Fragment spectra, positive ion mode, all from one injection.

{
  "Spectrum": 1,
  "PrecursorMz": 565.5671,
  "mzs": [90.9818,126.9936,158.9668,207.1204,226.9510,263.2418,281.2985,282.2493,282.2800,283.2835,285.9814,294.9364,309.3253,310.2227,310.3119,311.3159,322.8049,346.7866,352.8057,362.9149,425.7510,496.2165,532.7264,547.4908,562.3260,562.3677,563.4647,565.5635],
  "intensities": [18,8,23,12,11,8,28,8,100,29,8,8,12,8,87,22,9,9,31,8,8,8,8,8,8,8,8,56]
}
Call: Ion formula probably C36H73N2O2+. It comes off at 528 s.
Structure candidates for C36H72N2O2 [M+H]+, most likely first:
N-[2-(hexadecanoylamino)ethyl]octadecanamide, CCCCCCCCCCCCCCCCCC(=O)NCCNC(=O)CCCCCCCCCCCCCCC, p=20%
N-[4-(hexadecanoylamino)butyl]hexadecanamide, CCCCCCCCCCCCCCCC(=O)NCCCCNC(=O)CCCCCCCCCCCCCCC, p=4%
something else, p=76%
Peak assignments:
282.2800 C18H36NO+
309.3253 C20H41N2+
310.3119 C20H40NO+
565.5635 C36H73N2O2+ precursor

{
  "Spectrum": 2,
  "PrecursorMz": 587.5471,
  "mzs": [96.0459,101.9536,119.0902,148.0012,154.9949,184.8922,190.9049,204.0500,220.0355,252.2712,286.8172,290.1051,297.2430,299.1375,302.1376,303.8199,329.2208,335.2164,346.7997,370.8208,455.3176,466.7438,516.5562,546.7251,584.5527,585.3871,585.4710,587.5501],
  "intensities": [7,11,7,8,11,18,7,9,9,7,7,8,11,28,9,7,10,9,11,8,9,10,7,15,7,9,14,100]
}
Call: Ion formula probably C36H72N2NaO2+. Another ion of the same compound would help confirm this. It comes off at 526 s.

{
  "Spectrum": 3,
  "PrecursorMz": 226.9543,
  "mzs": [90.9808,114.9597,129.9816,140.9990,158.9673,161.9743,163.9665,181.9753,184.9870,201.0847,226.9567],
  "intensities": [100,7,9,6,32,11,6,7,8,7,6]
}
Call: Likely inorganic or metal-containing ion. It comes off at 536 s.

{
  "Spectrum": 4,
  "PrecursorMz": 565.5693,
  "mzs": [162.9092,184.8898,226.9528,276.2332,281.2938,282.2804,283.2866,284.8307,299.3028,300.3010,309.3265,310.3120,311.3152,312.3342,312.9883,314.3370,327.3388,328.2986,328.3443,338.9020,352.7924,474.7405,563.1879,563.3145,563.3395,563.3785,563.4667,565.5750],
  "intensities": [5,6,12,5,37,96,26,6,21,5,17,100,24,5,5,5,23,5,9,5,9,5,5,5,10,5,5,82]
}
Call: Candidate ion formulas, none certain: C36H73N2O2+, score 0.23. It comes off at 531 s.

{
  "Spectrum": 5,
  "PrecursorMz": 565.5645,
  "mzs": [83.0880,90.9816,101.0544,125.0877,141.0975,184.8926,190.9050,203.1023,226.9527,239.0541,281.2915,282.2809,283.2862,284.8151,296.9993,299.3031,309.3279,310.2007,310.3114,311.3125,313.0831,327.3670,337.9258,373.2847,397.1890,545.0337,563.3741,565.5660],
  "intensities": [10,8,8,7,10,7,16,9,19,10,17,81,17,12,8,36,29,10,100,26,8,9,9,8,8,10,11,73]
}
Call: Ion formula probably C36H73N2O2+. It comes off at 530 s.
Structure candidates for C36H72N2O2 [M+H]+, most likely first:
N-[2-(hexadecanoylamino)ethyl]octadecanamide, CCCCCCCCCCCCCCCCCC(=O)NCCNC(=O)CCCCCCCCCCCCCCC, p=35%
N-[4-(hexadecanoylamino)butyl]hexadecanamide, CCCCCCCCCCCCCCCC(=O)NCCCCNC(=O)CCCCCCCCCCCCCCC, p=3%
something else, p=62%
Peak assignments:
282.2809 C18H36NO+
309.3279 C20H41N2+
310.3114 C20H40NO+
565.5660 C36H73N2O2+ precursor

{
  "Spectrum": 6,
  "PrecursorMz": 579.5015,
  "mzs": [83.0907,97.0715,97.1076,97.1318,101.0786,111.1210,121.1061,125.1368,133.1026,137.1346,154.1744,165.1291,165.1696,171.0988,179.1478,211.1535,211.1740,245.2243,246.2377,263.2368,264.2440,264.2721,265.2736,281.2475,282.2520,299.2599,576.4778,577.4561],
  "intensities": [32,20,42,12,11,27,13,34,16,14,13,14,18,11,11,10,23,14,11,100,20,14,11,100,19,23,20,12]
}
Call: Ion formula probably C36H67O5+. Some main peaks are unassigned, so the spectrum may be mixed. It comes off at 524 s.

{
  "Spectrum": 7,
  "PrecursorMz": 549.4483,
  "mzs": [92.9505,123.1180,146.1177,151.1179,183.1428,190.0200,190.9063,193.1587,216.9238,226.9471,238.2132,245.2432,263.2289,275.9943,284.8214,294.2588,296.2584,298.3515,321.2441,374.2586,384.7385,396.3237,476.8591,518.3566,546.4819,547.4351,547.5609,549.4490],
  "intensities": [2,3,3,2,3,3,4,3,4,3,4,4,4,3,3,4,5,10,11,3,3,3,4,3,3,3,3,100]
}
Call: Ion formula probably C32H62NaO5+. Another ion of the same compound would help confirm this. It comes off at 521 s.

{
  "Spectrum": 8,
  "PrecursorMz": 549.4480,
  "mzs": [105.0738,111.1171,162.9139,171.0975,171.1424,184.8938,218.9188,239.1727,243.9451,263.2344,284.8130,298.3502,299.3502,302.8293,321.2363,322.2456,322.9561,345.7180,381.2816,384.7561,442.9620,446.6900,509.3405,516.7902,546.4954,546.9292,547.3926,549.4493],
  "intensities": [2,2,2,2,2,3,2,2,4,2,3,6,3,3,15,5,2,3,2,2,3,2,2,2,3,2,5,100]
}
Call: Ion formula probably C32H62NaO5+. Another ion of the same compound would help confirm this. It comes off at 520 s.

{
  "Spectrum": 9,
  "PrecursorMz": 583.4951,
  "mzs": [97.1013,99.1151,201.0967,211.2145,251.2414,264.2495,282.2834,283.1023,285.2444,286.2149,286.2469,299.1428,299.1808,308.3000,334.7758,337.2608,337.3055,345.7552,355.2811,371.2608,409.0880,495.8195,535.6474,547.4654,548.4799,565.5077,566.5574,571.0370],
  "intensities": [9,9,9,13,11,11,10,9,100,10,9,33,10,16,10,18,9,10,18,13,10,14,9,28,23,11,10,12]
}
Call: Ion formula probably C35H67O6+. It comes off at 533 s.

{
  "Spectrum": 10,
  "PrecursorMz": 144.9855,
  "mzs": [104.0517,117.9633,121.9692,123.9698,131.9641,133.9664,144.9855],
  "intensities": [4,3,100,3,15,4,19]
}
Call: Ion formula probably C5H2N2NaS+. Some main peaks are unassigned, so the spectrum may be mixed. It comes off at 512 s.

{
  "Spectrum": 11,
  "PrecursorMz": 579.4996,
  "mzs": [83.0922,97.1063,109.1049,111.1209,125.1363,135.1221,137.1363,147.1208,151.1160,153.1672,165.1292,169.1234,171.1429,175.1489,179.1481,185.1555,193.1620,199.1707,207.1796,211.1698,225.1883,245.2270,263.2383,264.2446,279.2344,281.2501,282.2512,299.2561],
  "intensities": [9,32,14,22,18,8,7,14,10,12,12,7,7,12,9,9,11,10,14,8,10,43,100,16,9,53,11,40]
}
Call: Composition C36H67O5+; not identified further. This scan alone may not settle the call. It comes off at 526 s.

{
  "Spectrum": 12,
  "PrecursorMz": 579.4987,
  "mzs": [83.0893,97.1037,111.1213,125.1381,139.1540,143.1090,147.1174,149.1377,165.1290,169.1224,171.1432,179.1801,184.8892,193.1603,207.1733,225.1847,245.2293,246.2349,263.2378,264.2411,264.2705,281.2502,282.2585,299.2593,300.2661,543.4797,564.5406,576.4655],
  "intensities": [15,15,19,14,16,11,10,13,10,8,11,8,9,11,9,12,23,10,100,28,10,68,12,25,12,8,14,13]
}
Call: Composition C36H67O5+; not identified further. It comes off at 523 s.

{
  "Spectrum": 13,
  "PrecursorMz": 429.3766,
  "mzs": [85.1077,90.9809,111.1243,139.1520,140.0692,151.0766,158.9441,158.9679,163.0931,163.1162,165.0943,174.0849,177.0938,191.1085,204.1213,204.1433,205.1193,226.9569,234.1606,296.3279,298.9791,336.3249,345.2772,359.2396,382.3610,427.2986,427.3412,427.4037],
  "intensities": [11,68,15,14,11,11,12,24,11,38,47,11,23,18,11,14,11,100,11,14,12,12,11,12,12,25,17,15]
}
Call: Ion formula probably C29H49O2+. This scan alone may not settle the call. Some main peaks are unassigned, so the spectrum may be mixed. It comes off at 539 s.

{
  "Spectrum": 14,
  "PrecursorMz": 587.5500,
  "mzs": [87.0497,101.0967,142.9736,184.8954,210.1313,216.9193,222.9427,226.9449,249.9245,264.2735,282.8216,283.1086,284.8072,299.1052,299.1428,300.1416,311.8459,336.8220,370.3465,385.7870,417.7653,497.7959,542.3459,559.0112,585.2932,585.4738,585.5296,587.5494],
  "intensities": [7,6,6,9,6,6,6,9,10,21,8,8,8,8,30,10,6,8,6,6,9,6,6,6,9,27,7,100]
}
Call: Ion formula probably C36H72N2NaO2+. Another ion of the same compound would help confirm this. It comes off at 527 s.

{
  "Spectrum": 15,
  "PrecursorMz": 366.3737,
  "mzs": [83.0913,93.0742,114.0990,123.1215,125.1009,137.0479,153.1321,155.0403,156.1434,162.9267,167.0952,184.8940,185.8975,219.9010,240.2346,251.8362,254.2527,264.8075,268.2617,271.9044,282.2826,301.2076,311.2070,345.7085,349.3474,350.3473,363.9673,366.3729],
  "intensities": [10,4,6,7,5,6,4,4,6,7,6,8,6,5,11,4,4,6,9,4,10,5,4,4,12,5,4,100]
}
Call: Ion formula probably C24H48NO+. It comes off at 530 s.

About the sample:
Species: Homo sapiens
Acquired on: impact
Material: feces
Extract: ethanol-water (9:1)
Method: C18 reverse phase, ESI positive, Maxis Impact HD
Clinical group: healthy
Time: day 0
Data set: Malawi Legume Study
Tags: Stool, metabolomics
